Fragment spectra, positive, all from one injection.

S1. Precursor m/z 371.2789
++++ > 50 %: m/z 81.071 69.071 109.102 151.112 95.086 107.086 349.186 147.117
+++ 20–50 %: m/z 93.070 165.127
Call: Likely formula C21H38O5 ([M+H]+, ion C21H39O5+). CE 27.5.
Fragment ions: 69.071 C5H9+; 81.071 C6H9+; 93.070 C7H9+; 95.086 C7H11+; 107.086 C8H11+; 109.102 C8H13+; 147.117 C11H15+; 151.112 C10H15O+; 165.127 C11H17O+
Candidates for C21H38O5 [M+H]+, with the chance of each: CCC1OC(=O)C(C)C(O)C(C)CC(C)CC(C)C(=O)C(C)C(O)C1C 10%; not listed 90%

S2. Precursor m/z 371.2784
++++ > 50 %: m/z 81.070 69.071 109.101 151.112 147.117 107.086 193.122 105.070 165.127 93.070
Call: Likely formula C21H38O5 ([M+H]+, ion C21H39O5+). CE 27.5.
Fragment ions: 69.071 C5H9+; 81.070 C6H9+; 93.070 C7H9+; 105.070 C8H9+; 107.086 C8H11+; 109.101 C8H13+; 147.117 C11H15+; 151.112 C10H15O+; 165.127 C11H17O+; 193.122 C12H17O2+
Candidates for C21H38O5 [M+H]+, with the chance of each: CCC1OC(=O)C(C)C(O)C(C)CC(C)CC(C)C(=O)C(C)C(O)C1C 10%; not listed 90%

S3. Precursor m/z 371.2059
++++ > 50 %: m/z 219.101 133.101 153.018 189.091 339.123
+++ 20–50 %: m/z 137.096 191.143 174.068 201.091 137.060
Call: Precursor loses C6H12O6 to 191.143. Formula candidates: C19H31O7+ 0.57. If C19H31O7+: fragment formulas: 201.091 C13H13O2+, 191.143 C13H19O+, 189.091 C12H13O2+, 153.018 C7H5O4+, 137.096 C9H13O+, 137.060 C8H9O2+, 133.101 C10H13+. CE 27.5.
